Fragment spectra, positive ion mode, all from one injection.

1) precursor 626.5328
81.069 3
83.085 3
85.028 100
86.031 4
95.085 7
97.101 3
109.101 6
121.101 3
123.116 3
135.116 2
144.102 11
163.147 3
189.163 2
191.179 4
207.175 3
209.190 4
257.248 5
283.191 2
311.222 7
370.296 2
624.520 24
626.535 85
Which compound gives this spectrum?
Formula candidates: C37H72NO6+ (score 0.58, explains 84%). Assuming C37H72NO6+: main product ions: 109.101 C8H13+, 95.085 C7H11+, 85.028 C4H5O2+. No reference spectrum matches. RT 20.6 min.

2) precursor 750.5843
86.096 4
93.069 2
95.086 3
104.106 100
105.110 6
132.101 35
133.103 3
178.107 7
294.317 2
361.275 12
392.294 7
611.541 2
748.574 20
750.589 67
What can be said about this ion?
Ion C44H80NO8+, likely [M+H]+ of C44H79NO8; structure open. Likely class: Glycerolipids. Confidence 0.84. RT 21.0 min.
Annotated peaks: 86.096 C5H12N+; 104.106 C5H14NO+; 132.101 C6H14NO2+; 178.107 C7H16NO4+; 392.294 C27H38NO+; 750.589 precursor

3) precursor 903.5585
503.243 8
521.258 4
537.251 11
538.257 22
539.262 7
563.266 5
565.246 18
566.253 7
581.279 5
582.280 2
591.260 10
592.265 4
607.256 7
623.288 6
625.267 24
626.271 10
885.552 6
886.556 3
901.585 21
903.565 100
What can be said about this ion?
Tentative composition C55H75N4O7+. Likely class: Tetrapyrroles and derivatives. Confidence 0.78. RT 20.5 min.
Annotated peaks: 521.258 C30H37N2O6+; 537.251 C30H37N2O7+; 538.257 C34H36NO5+; 563.266 C34H35N4O4+; 566.253 C35H36NO6+; 582.280 C36H40NO6+; 591.260 C35H35N4O5+; 885.552 C55H73N4O6+ (H2O lost); 903.565 precursor

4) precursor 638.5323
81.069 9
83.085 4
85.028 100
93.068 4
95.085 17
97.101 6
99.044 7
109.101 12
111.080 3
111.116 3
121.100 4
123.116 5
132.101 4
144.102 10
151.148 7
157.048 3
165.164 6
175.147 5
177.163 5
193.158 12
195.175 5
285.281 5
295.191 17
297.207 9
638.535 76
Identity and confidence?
By mass alone: 151.148 C11H19+, 144.102 C7H14NO2+, 123.116 C9H15+, 109.101 C8H13+, 97.101 C7H13+, 95.085 C7H11+, 85.028 C4H5O2+, 81.069 C6H9+. Formula candidates: C38H72NO6+ (score 0.48, explains 89%). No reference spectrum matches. RT 20.8 min.

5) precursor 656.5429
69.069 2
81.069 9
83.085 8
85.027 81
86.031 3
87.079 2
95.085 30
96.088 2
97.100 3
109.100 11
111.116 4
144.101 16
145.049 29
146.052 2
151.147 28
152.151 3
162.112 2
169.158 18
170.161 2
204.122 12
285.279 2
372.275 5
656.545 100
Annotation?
By mass alone: 151.147 C11H19+, 109.100 C8H13+, 95.085 C7H11+, 85.027 C4H5O2+, 83.085 C6H11+, 81.069 C6H9+. No confident formula. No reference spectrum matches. RT 20.3 min.

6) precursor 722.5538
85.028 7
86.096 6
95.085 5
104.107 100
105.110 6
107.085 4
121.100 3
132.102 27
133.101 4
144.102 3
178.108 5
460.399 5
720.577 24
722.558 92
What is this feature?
By mass alone: 104.107 C5H14NO+, 86.096 C5H12N+, 85.028 C4H5O2+. Often a marker: 104.107 (choline); isomers are possible. Formula candidates: C42H76NO8+ (score 0.46, explains 77%). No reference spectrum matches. RT 20.8 min.

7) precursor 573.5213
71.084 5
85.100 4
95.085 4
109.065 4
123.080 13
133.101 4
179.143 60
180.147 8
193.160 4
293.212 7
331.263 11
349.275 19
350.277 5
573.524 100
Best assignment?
By mass alone: 133.101 C10H13+, 95.085 C7H11+, 85.100 C6H13+, 71.084 C5H11+. No confident formula. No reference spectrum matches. RT 20.7 min.

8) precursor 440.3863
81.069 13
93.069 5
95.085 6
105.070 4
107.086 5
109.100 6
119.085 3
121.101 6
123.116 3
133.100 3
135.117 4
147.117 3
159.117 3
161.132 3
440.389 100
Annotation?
Tentative composition C30H50NO+. This scan alone may not settle the call. Confidence 0.87. RT 20.6 min.
Annotated peaks: 81.069 C6H9+; 93.069 C7H9+; 95.085 C7H11+; 105.070 C8H9+; 107.086 C8H11+; 109.100 C8H13+; 119.085 C9H11+; 121.101 C9H13+; 123.116 C9H15+; 133.100 C10H13+; 135.117 C10H15+; 161.132 C12H17+; 440.389 precursor

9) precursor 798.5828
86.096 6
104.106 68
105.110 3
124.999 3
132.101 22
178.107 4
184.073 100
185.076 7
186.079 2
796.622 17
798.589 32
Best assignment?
By mass alone: 104.106 C5H14NO+, 86.096 C5H12N+. Often a marker: 104.106 (choline); isomers are possible. No confident formula. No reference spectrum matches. RT 20.8 min.

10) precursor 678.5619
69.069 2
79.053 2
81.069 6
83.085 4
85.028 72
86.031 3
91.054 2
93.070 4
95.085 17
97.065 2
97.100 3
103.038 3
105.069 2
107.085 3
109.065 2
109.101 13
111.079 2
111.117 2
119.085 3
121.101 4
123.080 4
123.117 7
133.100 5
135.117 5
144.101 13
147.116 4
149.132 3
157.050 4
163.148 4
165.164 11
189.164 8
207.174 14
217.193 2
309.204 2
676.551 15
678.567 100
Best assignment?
Ion C41H76NO6+, likely [M]+ of C41H76NO6; structure open. This scan alone may not settle the call. Confidence 0.74. RT 20.8 min.
Annotated peaks: 81.069 C6H9+; 83.085 C6H11+; 85.028 C4H5O2+; 93.070 C7H9+; 95.085 C7H11+; 97.100 C7H13+; 107.085 C8H11+; 109.101 C8H13+; 121.101 C9H13+; 123.080 C8H11O+; 123.117 C9H15+; 133.100 C10H13+; 135.117 C10H15+; 144.101 C7H14NO2+; 147.116 C11H15+; 157.050 C7H9O4+; 165.164 C12H21+; 189.164 C14H21+; 207.174 C14H23O+; 678.567 precursor

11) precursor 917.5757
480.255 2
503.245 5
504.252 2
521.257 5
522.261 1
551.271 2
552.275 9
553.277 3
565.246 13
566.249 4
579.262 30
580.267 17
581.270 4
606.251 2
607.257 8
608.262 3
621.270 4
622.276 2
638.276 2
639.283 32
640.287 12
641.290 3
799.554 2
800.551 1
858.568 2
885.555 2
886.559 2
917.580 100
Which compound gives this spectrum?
Tentative composition C56H77N4O7+. This scan alone may not settle the call. Confidence 0.76. RT 20.6 min.
Annotated peaks: 521.257 C30H37N2O6+; 580.267 C36H38NO6+; 606.251 C36H36N3O6+; 621.270 C36H37N4O6+; 917.580 precursor

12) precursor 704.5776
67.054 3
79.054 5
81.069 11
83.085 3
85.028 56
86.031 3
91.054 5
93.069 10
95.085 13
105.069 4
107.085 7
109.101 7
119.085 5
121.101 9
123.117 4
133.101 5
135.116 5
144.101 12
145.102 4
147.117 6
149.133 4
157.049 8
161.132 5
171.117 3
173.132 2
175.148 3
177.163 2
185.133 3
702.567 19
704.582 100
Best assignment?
Formula candidates: C43H78NO6+ (score 0.56, explains 100%). Assuming C43H78NO6+: peaks explained: 185.133 C14H17+, 177.163 C13H21+, 171.117 C13H15+, 161.132 C12H17+, 157.049 C7H9O4+, 149.133 C11H17+, 147.117 C11H15+, 135.116 C10H15+, 133.101 C10H13+, 123.117 C9H15+, 121.101 C9H13+, 119.085 C9H11+, 109.101 C8H13+, 107.085 C8H11+, 105.069 C8H9+, 95.085 C7H11+, 93.069 C7H9+, 91.054 C7H7+, 85.028 C4H5O2+, 83.085 C6H11+, 81.069 C6H9+, 79.054 C6H7+, 67.054 C5H7+. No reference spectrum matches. RT 20.9 min.

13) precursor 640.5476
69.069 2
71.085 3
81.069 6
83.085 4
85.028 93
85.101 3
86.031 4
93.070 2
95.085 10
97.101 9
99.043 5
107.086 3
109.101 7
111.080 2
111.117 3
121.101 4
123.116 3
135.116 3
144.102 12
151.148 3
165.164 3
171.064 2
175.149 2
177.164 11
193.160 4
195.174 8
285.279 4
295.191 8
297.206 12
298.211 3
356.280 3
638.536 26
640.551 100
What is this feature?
Formula candidates: C38H74NO6+ (score 0.76, explains 90%). Assuming C38H74NO6+: peaks explained: 195.174 C13H23O+, 177.164 C13H21+, 109.101 C8H13+, 99.043 C5H7O2+, 97.101 C7H13+, 95.085 C7H11+, 85.028 C4H5O2+, 81.069 C6H9+. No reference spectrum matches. RT 20.8 min.

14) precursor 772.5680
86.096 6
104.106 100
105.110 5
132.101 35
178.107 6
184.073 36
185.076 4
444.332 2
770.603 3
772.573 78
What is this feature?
By mass alone: 104.106 C5H14NO+, 86.096 C5H12N+. Often a marker: 104.106 (choline); isomers are possible. No confident formula. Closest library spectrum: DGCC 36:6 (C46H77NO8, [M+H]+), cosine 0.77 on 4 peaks; too weak to name it. RT 20.6 min.

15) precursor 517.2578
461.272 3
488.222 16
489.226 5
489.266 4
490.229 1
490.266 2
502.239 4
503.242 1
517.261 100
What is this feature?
Neutral losses: CO to 489.266. Formula candidates: C25H41O11+ (score 0.11, explains 85%). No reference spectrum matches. RT 20.9 min.

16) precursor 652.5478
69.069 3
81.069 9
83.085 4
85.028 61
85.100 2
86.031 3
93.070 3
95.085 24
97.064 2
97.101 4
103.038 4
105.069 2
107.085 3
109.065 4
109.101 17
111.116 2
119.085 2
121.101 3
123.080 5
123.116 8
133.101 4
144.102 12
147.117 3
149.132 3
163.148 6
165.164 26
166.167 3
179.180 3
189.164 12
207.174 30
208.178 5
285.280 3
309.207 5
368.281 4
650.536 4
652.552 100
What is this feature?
Ion C39H74NO6+, likely [M]+ of C39H74NO6; structure open. This scan alone may not settle the call. Confidence 0.75. RT 20.8 min.
Annotated peaks: 69.069 C5H9+; 81.069 C6H9+; 83.085 C6H11+; 85.028 C4H5O2+; 93.070 C7H9+; 95.085 C7H11+; 97.101 C7H13+; 103.038 C4H7O3+; 107.085 C8H11+; 109.065 C7H9O+; 109.101 C8H13+; 121.101 C9H13+; 123.080 C8H11O+; 123.116 C9H15+; 133.101 C10H13+; 144.102 C7H14NO2+; 147.117 C11H15+; 149.132 C11H17+; 163.148 C12H19+; 165.164 C12H21+; 189.164 C14H21+; 207.174 C14H23O+; 652.552 precursor

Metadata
Source: Orbicella faveolata
Instrument: impact II
Study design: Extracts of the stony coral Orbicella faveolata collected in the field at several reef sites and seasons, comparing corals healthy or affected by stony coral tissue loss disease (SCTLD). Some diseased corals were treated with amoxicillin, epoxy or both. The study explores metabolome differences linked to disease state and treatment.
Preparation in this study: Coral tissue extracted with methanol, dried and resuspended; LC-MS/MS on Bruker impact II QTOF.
Time: Winter
Material: coral tissue extract
Data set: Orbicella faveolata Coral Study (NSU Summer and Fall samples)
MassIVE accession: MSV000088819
